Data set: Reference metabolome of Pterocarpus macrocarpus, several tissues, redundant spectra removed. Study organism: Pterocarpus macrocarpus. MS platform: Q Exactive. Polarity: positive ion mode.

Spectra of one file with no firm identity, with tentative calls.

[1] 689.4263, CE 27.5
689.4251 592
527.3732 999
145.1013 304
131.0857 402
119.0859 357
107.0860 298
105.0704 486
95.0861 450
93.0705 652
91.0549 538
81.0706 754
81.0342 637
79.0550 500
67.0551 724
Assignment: Small ions: 145.1013 C11H13+, 131.0857 C10H11+, 119.0859 C9H11+, 107.0860 C8H11+, 105.0704 C8H9+, 95.0861 C7H11+, 93.0705 C7H9+, 91.0549 C7H7+. Commonly read as 91.0549 (benzyl or tropylium), though other structures fit.

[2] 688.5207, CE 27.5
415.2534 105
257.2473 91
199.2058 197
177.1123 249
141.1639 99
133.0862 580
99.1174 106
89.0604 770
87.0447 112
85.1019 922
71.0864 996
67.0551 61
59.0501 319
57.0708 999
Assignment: Tentatively CCCCCCCCCCCCOCCOCCOCCOCCOCCOCCOCCOCCOCCOCCOCCO or a related isomer (C34H70O12, [M+NH4]+). Class: Organooxygen compounds. Confidence 0.54.
Assigned peaks: 57.0708 = C4H9+; 59.0501 = C3H7O+; 67.0551 = C5H7+; 71.0864 = C5H11+; 85.1019 = C6H13+; 87.0447 = C4H7O2+; 89.0604 = C4H9O2+; 99.1174 = C7H15+; 133.0862 = C6H13O3+; 141.1639 = C10H21+; 177.1123 = C8H17O4+; 199.2058 = C13H27O+; 257.2473 = C16H33O2+
Structure candidates for C34H70O12 [M+NH4]+, most likely first: CCCCCCCCCCCCOCCOCCOCCOCCOCCOCCOCCOCCOCCOCCOCCO: 54%; something else: 46%

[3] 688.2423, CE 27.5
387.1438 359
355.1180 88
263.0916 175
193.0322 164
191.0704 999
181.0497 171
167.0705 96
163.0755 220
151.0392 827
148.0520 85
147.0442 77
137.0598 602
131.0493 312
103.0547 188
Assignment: Ion formula probably C34H42NO12S+. Confidence 0.53.
Assigned peaks: 103.0547 = C8H7+; 131.0493 = C9H7O+; 137.0598 = C8H9O2+; 147.0442 = C9H7O2+; 151.0392 = C8H7O3+; 163.0755 = C10H11O2+; 167.0705 = C9H11O3+; 181.0497 = C9H9O4+; 191.0704 = C11H11O3+; 193.0322 = C10H9O2S+; 263.0916 = C14H15O5+; 355.1180 = C20H19O6+; 387.1438 = C21H23O7+

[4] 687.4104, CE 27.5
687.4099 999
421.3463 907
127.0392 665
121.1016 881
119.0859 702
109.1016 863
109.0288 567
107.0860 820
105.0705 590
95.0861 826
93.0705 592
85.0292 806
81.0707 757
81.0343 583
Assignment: Ion formula C39H59O10+; adduct and structure open. Confidence 0.94.
Assigned peaks: 81.0343 = C5H5O+; 81.0707 = C6H9+; 85.0292 = C4H5O2+; 93.0705 = C7H9+; 95.0861 = C7H11+; 105.0705 = C8H9+; 107.0860 = C8H11+; 109.0288 = C6H5O2+; 109.1016 = C8H13+; 119.0859 = C9H11+; 121.1016 = C9H13+; 127.0392 = C6H7O3+; 687.4099 = C39H59O10+ precursor

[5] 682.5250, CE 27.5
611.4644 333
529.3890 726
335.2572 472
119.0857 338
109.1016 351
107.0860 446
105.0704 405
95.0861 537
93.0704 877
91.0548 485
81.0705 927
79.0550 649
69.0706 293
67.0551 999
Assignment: Small ions: 119.0857 C9H11+, 109.1016 C8H13+, 107.0860 C8H11+, 105.0704 C8H9+, 95.0861 C7H11+, 93.0704 C7H9+, 91.0548 C7H7+, 81.0705 C6H9+. Commonly read as 91.0548 (benzyl or tropylium), though other structures fit.

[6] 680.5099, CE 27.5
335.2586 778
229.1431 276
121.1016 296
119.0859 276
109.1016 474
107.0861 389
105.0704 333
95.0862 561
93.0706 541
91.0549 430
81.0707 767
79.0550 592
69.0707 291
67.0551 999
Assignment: Ion formula probably C39H70NO8+.
Assigned peaks: 67.0551 = C5H7+; 69.0707 = C5H9+; 79.0550 = C6H7+; 81.0707 = C6H9+; 91.0549 = C7H7+; 93.0706 = C7H9+; 95.0862 = C7H11+; 105.0704 = C8H9+; 107.0861 = C8H11+; 109.1016 = C8H13+; 119.0859 = C9H11+; 121.1016 = C9H13+; 229.1431 = C12H21O4+; 335.2586 = C21H35O3+

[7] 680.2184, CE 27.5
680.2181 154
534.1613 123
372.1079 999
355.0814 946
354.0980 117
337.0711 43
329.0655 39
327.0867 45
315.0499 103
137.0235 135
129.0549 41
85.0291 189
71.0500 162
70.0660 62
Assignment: Likely formula C31H37NO16 ([M+H]+, ion C31H38NO16+). Confidence 0.85.
Assigned peaks: 70.0660 = C4H8N+; 71.0500 = C4H7O+; 85.0291 = C4H5O2+; 129.0549 = C6H9O3+; 137.0235 = C7H5O3+; 315.0499 = C16H11O7+; 327.0867 = C18H15O6+; 337.0711 = C19H13O6+; 354.0980 = C19H16NO6+; 355.0814 = C19H15O7+; 372.1079 = C19H18NO7+; 534.1613 = C25H28NO12+; 680.2181 = C31H38NO16+ precursor
Structure candidates for C31H37NO16 [M+H]+, most likely first: CC1OC(OC2C(Oc3c(-c4ccc(O)c(O)c4)oc4c(C5CCCN5)c(O)cc(O)c4c3=O)OC(CO)C(O)C2O)C(O)C(O)C1O (in silico): 15%; CC1OC(OCC2OC(Oc3c(-c4ccc(O)c(O)c4)oc4c(C5CCCN5)c(O)cc(O)c4c3=O)C(O)C(O)C2O)C(O)C(O)C1O (in silico): 7%; something else: 78%

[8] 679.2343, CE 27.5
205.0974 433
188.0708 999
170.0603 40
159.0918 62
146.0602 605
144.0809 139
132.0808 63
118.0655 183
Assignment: Candidate ion formulas, none certain: C31H39N2O15+ (92% of fragment height). Small ions: 159.0918 C10H11N2+, 146.0602 C9H8NO+, 144.0809 C10H10N+, 132.0808 C9H10N+, 118.0655 C8H8N+.

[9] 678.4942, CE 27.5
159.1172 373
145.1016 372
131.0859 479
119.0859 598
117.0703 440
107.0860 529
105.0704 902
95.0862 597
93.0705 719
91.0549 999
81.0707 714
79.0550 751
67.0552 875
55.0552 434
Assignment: Small ions: 159.1172 C12H15+, 145.1016 C11H13+, 131.0859 C10H11+, 119.0859 C9H11+, 117.0703 C9H9+, 107.0860 C8H11+, 105.0704 C8H9+, 95.0862 C7H11+, 93.0705 C7H9+, 91.0549 C7H7+. Commonly read as 91.0549 (benzyl or tropylium), though other structures fit.

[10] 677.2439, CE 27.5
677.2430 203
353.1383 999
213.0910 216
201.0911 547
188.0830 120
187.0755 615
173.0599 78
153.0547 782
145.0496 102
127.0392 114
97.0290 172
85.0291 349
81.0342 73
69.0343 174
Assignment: Likely formula C33H40O15 ([M+H]+, ion C33H41O15+). Confidence 0.81.
Assigned peaks: 69.0343 = C4H5O+; 81.0342 = C5H5O+; 85.0291 = C4H5O2+; 97.0290 = C5H5O2+; 127.0392 = C6H7O3+; 145.0496 = C6H9O4+; 153.0547 = C8H9O3+; 173.0599 = C11H9O2+; 187.0755 = C12H11O2+; 188.0830 = C12H12O2+•; 201.0911 = C13H13O2+; 213.0910 = C14H13O2+; 353.1383 = C21H21O5+; 677.2430 = C33H41O15+ precursor

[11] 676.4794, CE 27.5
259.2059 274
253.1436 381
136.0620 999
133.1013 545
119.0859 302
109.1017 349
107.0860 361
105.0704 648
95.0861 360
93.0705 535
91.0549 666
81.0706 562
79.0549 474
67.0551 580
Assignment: Ion formula probably C39H66NO8+. Confidence 0.67.
Assigned peaks: 67.0551 = C5H7+; 79.0549 = C6H7+; 81.0706 = C6H9+; 91.0549 = C7H7+; 93.0705 = C7H9+; 95.0861 = C7H11+; 105.0704 = C8H9+; 107.0860 = C8H11+; 109.1017 = C8H13+; 119.0859 = C9H11+; 133.1013 = C10H13+; 253.1436 = C14H21O4+; 259.2059 = C18H27O+

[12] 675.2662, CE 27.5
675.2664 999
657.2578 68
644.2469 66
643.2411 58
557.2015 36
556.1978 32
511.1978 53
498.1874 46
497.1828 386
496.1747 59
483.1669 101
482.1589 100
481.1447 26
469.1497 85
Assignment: Candidate ion formulas, none certain: C35H39N4O10+ (91% of fragment height). If right, neutral C35H38N4O10, [M+H]+. Assuming C35H39N4O10+: assigned ions: 657.2578 C35H37N4O9+, 643.2411 C34H35N4O9+, 556.1978 C32H30NO8+, 481.1447 C33H21O4+, 469.1497 C25H25O9+. Precursor loses H2O to 657.2578, CH4O to 643.2411.

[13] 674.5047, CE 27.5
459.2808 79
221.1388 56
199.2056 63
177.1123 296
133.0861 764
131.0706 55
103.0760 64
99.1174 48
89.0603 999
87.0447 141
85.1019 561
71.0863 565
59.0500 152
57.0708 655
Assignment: Tentatively CCCCCCCCCCCOCCOCCOCCOCCOCCOCCOCCOCCOCCOCCOCCO or a related isomer (C33H68O12, [M+NH4]+). Confidence 0.64.
Assigned peaks: 57.0708 = C4H9+; 59.0500 = C3H7O+; 71.0863 = C5H11+; 85.1019 = C6H13+; 87.0447 = C4H7O2+; 89.0603 = C4H9O2+; 99.1174 = C7H15+; 103.0760 = C5H11O2+; 131.0706 = C6H11O3+; 133.0861 = C6H13O3+; 177.1123 = C8H17O4+; 199.2056 = C13H27O+; 221.1388 = C10H21O5+; 459.2808 = C20H43O11+
Structure candidates for C33H68O12 [M+NH4]+, most likely first: CCCCCCCCCCCOCCOCCOCCOCCOCCOCCOCCOCCOCCOCCOCCO: 64%; something else: 36%

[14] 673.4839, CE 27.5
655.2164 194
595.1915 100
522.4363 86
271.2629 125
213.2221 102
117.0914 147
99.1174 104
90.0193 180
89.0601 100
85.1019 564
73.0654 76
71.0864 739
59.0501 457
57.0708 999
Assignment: Small ions: 117.0914 C6H13O2+, 99.1174 C7H15+, 89.0601 C4H9O2+, 85.1019 C6H13+, 73.0654 C4H9O+.

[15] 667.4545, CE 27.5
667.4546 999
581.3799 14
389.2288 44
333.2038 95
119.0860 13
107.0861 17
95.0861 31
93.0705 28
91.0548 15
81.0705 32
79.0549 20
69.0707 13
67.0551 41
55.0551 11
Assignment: Ion formula probably C39H64NaO7+.
Assigned peaks: 55.0551 = C4H7+; 67.0551 = C5H7+; 69.0707 = C5H9+; 79.0549 = C6H7+; 81.0705 = C6H9+; 91.0548 = C7H7+; 93.0705 = C7H9+; 95.0861 = C7H11+; 107.0861 = C8H11+; 119.0860 = C9H11+; 333.2038 = C18H30NaO4+; 667.4546 = C39H64NaO7+ precursor

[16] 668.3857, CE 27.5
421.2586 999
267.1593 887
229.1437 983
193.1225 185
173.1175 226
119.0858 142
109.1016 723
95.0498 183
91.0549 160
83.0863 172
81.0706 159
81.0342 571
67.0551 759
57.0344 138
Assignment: Likely formula C31H54O14 ([M+NH4]+, ion C31H58NO14+). Confidence 0.76.
Assigned peaks: 57.0344 = C3H5O+; 67.0551 = C5H7+; 81.0342 = C5H5O+; 81.0706 = C6H9+; 83.0863 = C6H11+; 91.0549 = C7H7+; 95.0498 = C6H7O+; 109.1016 = C8H13+; 119.0858 = C9H11+; 173.1175 = C9H17O3+; 193.1225 = C12H17O2+; 229.1437 = C12H21O4+; 267.1593 = C15H23O4+

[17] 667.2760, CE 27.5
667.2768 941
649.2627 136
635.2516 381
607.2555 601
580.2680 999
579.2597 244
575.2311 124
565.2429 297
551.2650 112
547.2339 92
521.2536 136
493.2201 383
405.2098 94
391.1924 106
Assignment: Likely formula C37H38N4O8 ([M+H]+, ion C37H39N4O8+).

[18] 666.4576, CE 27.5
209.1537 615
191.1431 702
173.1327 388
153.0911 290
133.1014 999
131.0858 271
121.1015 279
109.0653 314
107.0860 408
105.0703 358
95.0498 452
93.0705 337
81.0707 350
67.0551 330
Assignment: Likely formula C37H60O9 ([M+NH4]+, ion C37H64NO9+). Confidence 0.81.
Assigned peaks: 67.0551 = C5H7+; 81.0707 = C6H9+; 93.0705 = C7H9+; 95.0498 = C6H7O+; 105.0703 = C8H9+; 107.0860 = C8H11+; 109.0653 = C7H9O+; 121.1015 = C9H13+; 131.0858 = C10H11+; 133.1014 = C10H13+; 153.0911 = C9H13O2+; 173.1327 = C13H17+; 191.1431 = C13H19O+; 209.1537 = C13H21O2+

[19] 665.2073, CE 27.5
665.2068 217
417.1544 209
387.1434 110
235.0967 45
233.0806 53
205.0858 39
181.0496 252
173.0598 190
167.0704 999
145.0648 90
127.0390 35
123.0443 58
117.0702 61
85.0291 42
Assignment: Likely formula C31H36O16 ([M+H]+, ion C31H37O16+). Confidence 0.71.
Assigned peaks: 85.0291 = C4H5O2+; 117.0702 = C9H9+; 123.0443 = C7H7O2+; 145.0648 = C10H9O+; 167.0704 = C9H11O3+; 173.0598 = C11H9O2+; 181.0496 = C9H9O4+; 233.0806 = C13H13O4+; 235.0967 = C13H15O4+; 417.1544 = C22H25O8+; 665.2068 = C31H37O16+ precursor

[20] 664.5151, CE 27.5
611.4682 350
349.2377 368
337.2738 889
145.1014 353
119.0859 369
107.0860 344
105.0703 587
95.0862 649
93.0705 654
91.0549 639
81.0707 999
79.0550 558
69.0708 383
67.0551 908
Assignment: Ion formula probably C39H70NO7+.
Assigned peaks: 67.0551 = C5H7+; 69.0708 = C5H9+; 79.0550 = C6H7+; 81.0707 = C6H9+; 91.0549 = C7H7+; 93.0705 = C7H9+; 95.0862 = C7H11+; 105.0703 = C8H9+; 107.0860 = C8H11+; 119.0859 = C9H11+; 145.1014 = C11H13+; 337.2738 = C21H37O3+; 349.2377 = C21H33O4+; 611.4682 = C39H63O5+ (2 H2O + NH3 lost)

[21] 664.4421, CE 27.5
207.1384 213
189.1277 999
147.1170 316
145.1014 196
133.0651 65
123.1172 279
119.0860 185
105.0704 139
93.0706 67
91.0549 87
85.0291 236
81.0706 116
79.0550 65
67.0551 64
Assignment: Likely formula C37H58O9 ([M+NH4]+, ion C37H62NO9+). Confidence 0.79.
Assigned peaks: 67.0551 = C5H7+; 79.0550 = C6H7+; 81.0706 = C6H9+; 85.0291 = C4H5O2+; 91.0549 = C7H7+; 93.0706 = C7H9+; 105.0704 = C8H9+; 119.0860 = C9H11+; 123.1172 = C9H15+; 133.0651 = C9H9O+; 145.1014 = C11H13+; 147.1170 = C11H15+; 189.1277 = C13H17O+; 207.1384 = C13H19O2+

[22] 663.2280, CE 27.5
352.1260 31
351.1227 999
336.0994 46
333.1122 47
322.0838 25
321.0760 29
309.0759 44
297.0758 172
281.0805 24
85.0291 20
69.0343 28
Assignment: Ion formula probably C32H39O15+. Confidence 0.79.
Assigned peaks: 297.0758 = C17H13O5+; 309.0759 = C18H13O5+; 333.1122 = C21H17O4+; 351.1227 = C21H19O5+

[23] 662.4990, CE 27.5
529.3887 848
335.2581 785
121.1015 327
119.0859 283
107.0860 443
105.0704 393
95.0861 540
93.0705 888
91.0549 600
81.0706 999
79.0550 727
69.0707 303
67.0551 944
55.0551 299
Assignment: Ion formula probably C39H68NO7+. Confidence 0.59.
Assigned peaks: 55.0551 = C4H7+; 67.0551 = C5H7+; 69.0707 = C5H9+; 79.0550 = C6H7+; 81.0706 = C6H9+; 91.0549 = C7H7+; 93.0705 = C7H9+; 95.0861 = C7H11+; 105.0704 = C8H9+; 107.0860 = C8H11+; 119.0859 = C9H11+; 121.1015 = C9H13+; 335.2581 = C21H35O3+; 529.3887 = C33H53O5+

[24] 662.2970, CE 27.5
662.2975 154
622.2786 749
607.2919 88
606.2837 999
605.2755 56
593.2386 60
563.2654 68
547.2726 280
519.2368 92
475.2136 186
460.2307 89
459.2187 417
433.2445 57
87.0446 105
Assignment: Precursor loses C8H13NO5 to 459.2187. Small ions: 87.0446 C4H7O2+.

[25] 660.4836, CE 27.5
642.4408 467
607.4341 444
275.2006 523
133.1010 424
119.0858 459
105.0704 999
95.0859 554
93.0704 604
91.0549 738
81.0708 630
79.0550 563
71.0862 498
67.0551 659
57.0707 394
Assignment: Ion formula probably C39H66NO7+. Confidence 0.69.
Assigned peaks: 57.0707 = C4H9+; 67.0551 = C5H7+; 71.0862 = C5H11+; 79.0550 = C6H7+; 81.0708 = C6H9+; 91.0549 = C7H7+; 93.0704 = C7H9+; 95.0859 = C7H11+; 105.0704 = C8H9+; 119.0858 = C9H11+; 133.1010 = C10H13+; 275.2006 = C18H27O2+

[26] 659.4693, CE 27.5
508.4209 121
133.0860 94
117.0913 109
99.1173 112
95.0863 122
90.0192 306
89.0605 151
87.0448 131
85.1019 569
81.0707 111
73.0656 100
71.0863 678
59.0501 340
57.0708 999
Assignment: Small ions: 133.0860 C6H13O3+, 117.0913 C6H13O2+, 99.1173 C7H15+, 95.0863 C7H11+, 85.1019 C6H13+.

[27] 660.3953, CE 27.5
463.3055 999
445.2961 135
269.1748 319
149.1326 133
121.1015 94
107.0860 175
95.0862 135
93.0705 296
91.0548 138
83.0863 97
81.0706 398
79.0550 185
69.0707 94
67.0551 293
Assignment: Likely formula C33H54O12 ([M+NH4]+, ion C33H58NO12+). Confidence 0.81.
Assigned peaks: 67.0551 = C5H7+; 69.0707 = C5H9+; 79.0550 = C6H7+; 81.0706 = C6H9+; 83.0863 = C6H11+; 91.0548 = C7H7+; 93.0705 = C7H9+; 95.0862 = C7H11+; 107.0860 = C8H11+; 121.1015 = C9H13+; 149.1326 = C11H17+; 269.1748 = C15H25O4+; 463.3055 = C27H43O6+

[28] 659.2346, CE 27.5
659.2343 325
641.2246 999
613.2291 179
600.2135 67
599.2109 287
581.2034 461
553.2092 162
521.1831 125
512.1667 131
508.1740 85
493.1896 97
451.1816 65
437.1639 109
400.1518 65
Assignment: [M+H]+ of C34H34N4O10, probably Cc1c(CCC(=O)O)c2cc3[nH]c(cc4nc(cc5nc(cc1[nH]2)C(=O)C5(C)CC(=O)O)C(=O)C4(C)CC(=O)O)c(C)c3CCC(=O)O. Class: Tetrapyrroles and derivatives. Confidence 0.73.
Assigned peaks: 400.1518 = C20H22N3O6+; 437.1639 = C28H23NO4+•; 451.1816 = C32H23N2O+; 512.1667 = C25H26N3O9+; 581.2034 = C32H29N4O7+ (C2H6O3 lost); 641.2246 = C34H33N4O9+ (H2O lost); 659.2343 = C34H35N4O10+ precursor
Structure candidates for C34H34N4O10 [M+H]+, most likely first: Cc1c(CCC(=O)O)c2cc3[nH]c(cc4nc(cc5nc(cc1[nH]2)C(=O)C5(C)CC(=O)O)C(=O)C4(C)CC(=O)O)c(C)c3CCC(=O)O: 73%; something else: 27%

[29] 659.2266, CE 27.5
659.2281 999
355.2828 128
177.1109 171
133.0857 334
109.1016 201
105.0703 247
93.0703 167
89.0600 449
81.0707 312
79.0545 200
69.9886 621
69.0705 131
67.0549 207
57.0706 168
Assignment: Small ions: 109.1016 C8H13+, 105.0703 C8H9+, 93.0703 C7H9+, 89.0600 C4H9O2+, 79.0545 C6H7+, 69.0705 C5H9+. Commonly read as 89.0600 (polyethylene glycol unit), though other structures fit.
